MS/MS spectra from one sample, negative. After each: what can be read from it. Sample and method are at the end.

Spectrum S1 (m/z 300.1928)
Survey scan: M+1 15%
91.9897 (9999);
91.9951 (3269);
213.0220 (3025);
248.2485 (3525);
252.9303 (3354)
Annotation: The ion is C14H26N3O4-. This scan alone may not settle the call. Much of the strong signal is not assigned to this ion. It comes off at 8.2 min. Energy setting: 53.

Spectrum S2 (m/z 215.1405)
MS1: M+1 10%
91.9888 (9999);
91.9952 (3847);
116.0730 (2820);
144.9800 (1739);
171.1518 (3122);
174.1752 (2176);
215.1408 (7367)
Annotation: Precursor loses CO2 to 171.1518. Tentative composition C10H19N2O3-. Much of the strong signal is not assigned to this ion. It comes off at 8.2 min. Energy setting: 53.

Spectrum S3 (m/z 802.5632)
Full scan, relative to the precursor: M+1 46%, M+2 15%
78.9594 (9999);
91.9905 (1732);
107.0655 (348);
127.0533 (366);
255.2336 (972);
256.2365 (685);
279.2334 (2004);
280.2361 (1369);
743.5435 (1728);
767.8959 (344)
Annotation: Likely formula C42H80NO8P ([M+HCOO]-, ion C43H81NO10P-). This scan alone may not settle the call. It comes off at 8.3 min. Energy setting: 53.

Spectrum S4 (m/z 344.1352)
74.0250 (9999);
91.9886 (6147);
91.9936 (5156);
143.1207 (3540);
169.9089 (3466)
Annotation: The ion is C15H22NO8-. This scan alone may not settle the call. Much of the strong signal is not assigned to this ion. The spectrum may be mixed. It comes off at 8.3 min. Energy setting: 53.

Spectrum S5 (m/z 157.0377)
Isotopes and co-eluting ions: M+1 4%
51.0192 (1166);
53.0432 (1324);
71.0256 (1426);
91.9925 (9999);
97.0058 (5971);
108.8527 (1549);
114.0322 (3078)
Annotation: Precursor loses HNCO to 114.0322. Tentative composition C4H5N4O3-. Much of the strong signal is not assigned to this ion. It comes off at 8.4 min. Energy setting: 53.

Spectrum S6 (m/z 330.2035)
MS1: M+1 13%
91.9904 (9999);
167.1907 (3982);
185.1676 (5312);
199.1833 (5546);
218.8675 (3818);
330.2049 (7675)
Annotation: The ion is C15H28N3O5-. This scan alone may not settle the call. It comes off at 8.4 min. Energy setting: 53.

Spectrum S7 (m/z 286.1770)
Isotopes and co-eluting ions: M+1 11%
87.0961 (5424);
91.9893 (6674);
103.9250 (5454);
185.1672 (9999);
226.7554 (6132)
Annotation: The ion is C13H24N3O4-. This scan alone may not settle the call. Much of the strong signal is not assigned to this ion. It comes off at 8.4 min. Energy setting: 53.

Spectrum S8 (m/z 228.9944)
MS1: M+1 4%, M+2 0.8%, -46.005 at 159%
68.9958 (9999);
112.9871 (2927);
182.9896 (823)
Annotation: Tentative composition C4H3F6O4-. It comes off at 8.5 min. Energy setting: 53.

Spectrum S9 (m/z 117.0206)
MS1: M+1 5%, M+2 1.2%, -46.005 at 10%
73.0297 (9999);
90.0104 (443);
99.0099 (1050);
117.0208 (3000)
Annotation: Tentative composition C5HN4-. This ion alone may not settle the call. It comes off at 8.5 min. Energy setting: 53.

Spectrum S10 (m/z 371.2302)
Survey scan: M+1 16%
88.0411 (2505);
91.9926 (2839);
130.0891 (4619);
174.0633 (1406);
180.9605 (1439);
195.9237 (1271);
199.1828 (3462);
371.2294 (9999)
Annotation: Tentative composition C17H31N4O5-. This scan alone may not settle the call. It comes off at 8.5 min. Energy setting: 53.

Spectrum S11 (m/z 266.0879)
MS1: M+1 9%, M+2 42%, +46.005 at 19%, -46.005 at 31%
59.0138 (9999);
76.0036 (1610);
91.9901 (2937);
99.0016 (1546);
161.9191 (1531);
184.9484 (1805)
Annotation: The ion is C9H16NO8-. Likely class: Organooxygen compounds. This scan alone may not settle the call. It comes off at 8.5 min. Energy setting: 53.

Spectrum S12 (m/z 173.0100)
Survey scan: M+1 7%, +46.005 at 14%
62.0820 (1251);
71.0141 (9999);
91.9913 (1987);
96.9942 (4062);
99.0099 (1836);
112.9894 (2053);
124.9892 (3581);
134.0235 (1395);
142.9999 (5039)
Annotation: Precursor loses CH2O to 142.9999, C2H4O2 to 112.9894, C2H2O3 to 99.0099. Small ions: 71.0141 C3H3O2-. It comes off at 8.5 min. Energy setting: 53.

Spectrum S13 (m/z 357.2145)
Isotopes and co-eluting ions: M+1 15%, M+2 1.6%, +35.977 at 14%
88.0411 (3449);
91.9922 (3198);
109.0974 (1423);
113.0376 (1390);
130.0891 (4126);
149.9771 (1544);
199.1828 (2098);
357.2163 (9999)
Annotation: Likely formula C16H30N4O5 ([M-H]-, ion C16H29N4O5-). It comes off at 8.5 min. Energy setting: 53.

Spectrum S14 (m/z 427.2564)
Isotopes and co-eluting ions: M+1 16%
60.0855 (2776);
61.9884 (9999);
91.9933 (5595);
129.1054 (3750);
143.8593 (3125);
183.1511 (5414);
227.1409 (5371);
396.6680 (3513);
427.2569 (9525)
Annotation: The ion is C20H35N4O6-. This scan alone may not settle the call. It comes off at 8.6 min. Energy setting: 53.

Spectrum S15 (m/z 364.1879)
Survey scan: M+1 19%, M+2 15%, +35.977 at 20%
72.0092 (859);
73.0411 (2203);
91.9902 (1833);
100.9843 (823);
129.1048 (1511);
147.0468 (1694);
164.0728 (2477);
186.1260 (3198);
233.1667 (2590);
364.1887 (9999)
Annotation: Likely formula C18H27N3O5 ([M-H]-, ion C18H26N3O5-). It comes off at 8.6 min. Energy setting: 53.
Ranked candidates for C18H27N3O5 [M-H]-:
  Ser-Leu-Phe, CC(C)CC(NC(=O)C(N)CO)C(=O)NC(Cc1ccccc1)C(=O)O 0.17
  Ser-Ile-Phe, CCC(C)C(NC(=O)C(N)CO)C(=O)NC(Cc1ccccc1)C(=O)O 0.08
  something else 0.75

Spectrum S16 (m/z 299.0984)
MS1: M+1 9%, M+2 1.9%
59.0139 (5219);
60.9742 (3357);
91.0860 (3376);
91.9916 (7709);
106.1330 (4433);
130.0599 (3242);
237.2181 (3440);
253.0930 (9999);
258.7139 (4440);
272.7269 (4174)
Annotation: Precursor loses CH2O2 to 253.0930. The ion is C10H19O10-. Much of the strong signal is not assigned to this ion. It comes off at 8.6 min. Energy setting: 53.

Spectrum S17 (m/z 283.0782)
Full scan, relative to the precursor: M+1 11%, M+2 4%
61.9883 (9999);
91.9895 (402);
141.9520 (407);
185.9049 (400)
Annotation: Tentative composition C8H15N2O9-. This scan alone may not settle the call. It comes off at 8.6 min. Energy setting: 53.

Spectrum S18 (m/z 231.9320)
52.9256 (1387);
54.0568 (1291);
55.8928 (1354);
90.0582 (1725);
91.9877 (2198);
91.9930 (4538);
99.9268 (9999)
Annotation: Reads as inorganic or metal-containing ion. This scan alone may not settle the call. It comes off at 8.6 min. Energy setting: 53.

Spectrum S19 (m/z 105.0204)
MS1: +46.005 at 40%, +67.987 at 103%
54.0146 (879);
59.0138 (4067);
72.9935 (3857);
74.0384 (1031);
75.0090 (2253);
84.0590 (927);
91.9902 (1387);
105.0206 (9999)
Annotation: Precursor loses CH2O to 75.0090, CH4O to 72.9935. Small ions: 75.0090 C2H3O3-, 72.9935 C2HO3-, 59.0138 C2H3O2-. It comes off at 8.6 min. Energy setting: 53.

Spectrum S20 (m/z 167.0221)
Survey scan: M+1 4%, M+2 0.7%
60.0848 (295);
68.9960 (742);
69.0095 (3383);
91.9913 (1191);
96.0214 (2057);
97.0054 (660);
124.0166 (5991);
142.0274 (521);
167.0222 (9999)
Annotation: Precursor loses HNCO to 124.0166, C2H5NO2 to 91.9913. Small ions: 69.0095 C2HN2O-. It comes off at 8.7 min. Energy setting: 53.

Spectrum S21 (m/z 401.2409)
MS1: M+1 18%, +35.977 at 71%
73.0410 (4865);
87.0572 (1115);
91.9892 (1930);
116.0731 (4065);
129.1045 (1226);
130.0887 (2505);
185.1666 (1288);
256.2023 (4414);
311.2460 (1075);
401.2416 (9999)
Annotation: Fragments: 185.1666 C10H21N2O-, 73.0410 C2H5N2O-. Likely formula C18H34N4O6 ([M-H]-, ion C18H33N4O6-). It comes off at 8.7 min. Energy setting: 53.

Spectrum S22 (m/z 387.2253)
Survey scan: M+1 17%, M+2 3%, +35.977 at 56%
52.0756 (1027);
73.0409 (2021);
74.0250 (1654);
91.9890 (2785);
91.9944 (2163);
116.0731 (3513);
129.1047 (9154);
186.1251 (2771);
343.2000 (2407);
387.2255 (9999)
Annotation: Likely formula C17H32N4O6 ([M-H]-, ion C17H31N4O6-). It comes off at 8.7 min. Energy setting: 53.

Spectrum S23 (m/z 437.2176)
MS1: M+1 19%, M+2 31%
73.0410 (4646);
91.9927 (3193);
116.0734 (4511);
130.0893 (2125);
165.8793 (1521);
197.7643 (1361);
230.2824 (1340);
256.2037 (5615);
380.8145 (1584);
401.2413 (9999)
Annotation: Precursor loses HCl to 401.2413. Likely formula C18H34N4O6 ([M+Cl]-, ion C18H34ClN4O6-). This ion alone may not settle the call. It comes off at 8.7 min. Energy setting: 53.

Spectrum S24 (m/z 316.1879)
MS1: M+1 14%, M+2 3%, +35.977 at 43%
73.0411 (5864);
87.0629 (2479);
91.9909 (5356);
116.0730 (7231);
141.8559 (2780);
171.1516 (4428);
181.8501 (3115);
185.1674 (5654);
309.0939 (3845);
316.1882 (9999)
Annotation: Likely formula C14H27N3O5 ([M-H]-, ion C14H26N3O5-). It comes off at 8.7 min. Energy setting: 53.

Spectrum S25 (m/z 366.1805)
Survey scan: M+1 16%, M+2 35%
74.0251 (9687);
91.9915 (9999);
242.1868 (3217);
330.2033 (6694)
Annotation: Precursor loses HCl to 330.2033. Likely formula C15H29N3O5 ([M+Cl]-, ion C15H29ClN3O5-). This scan alone may not settle the call. It comes off at 8.7 min. Energy setting: 53.
Ranked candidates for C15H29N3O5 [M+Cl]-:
  Val-Leu-Thr, CC(C)CC(NC(=O)C(N)C(C)C)C(=O)NC(C(=O)O)C(C)O 0.09
  Val-Ile-Thr, CCC(C)C(NC(=O)C(N)C(C)C)C(=O)NC(C(=O)O)C(C)O 0.08
  something else 0.83

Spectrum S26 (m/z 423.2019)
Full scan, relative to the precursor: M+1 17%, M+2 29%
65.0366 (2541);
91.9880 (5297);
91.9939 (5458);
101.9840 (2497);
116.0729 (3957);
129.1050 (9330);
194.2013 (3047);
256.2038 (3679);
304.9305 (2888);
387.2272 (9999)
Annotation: The ion is C17H32ClN4O6-. This scan alone may not settle the call. Much of the strong signal is not assigned to this ion. It comes off at 8.7 min. Energy setting: 53.

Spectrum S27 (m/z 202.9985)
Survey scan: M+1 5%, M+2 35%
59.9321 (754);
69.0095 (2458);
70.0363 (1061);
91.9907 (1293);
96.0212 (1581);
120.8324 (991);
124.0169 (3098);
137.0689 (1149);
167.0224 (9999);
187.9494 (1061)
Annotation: Precursor loses HCl to 167.0224. Small ions: 69.0095 C2HN2O-. It comes off at 8.8 min. Energy setting: 53.

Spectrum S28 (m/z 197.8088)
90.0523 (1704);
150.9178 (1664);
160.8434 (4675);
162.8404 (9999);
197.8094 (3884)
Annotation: Reads as inorganic or metal-containing ion. It comes off at 8.8 min. Energy setting: 53.

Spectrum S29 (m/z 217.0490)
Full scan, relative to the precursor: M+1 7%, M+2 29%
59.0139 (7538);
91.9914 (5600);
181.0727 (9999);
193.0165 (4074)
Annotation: Precursor loses HCl to 181.0727. Likely Mannitol, OCC(O)C(O)C(O)C(O)CO or a close isomer (C6H14O6, [M+Cl]-). It comes off at 8.9 min. Energy setting: 53.
Ranked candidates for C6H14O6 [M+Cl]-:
  Mannitol, OCC(O)C(O)C(O)C(O)CO 0.72
  something else 0.28

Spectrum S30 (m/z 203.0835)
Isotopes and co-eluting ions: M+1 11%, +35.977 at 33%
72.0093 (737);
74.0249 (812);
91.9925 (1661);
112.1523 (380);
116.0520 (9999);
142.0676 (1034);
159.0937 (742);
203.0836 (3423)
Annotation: Small ions: 72.0093 C2H2NO2-. It comes off at 8.9 min. Energy setting: 53.

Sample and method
Acquired on: Thermo Q Exactive Orbitrap
Preparation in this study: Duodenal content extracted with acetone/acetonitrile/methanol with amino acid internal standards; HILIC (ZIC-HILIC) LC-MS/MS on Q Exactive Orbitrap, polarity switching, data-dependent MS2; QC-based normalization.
Run type: pooled QC
Sample metadata: sample source: Quality Control; material: Duodenum; treatment group: Quality Control; chromatography: HILIC; Merck SeQuant ZIC-HILIC (150 x 2.1 mm, 5 µm)
Project: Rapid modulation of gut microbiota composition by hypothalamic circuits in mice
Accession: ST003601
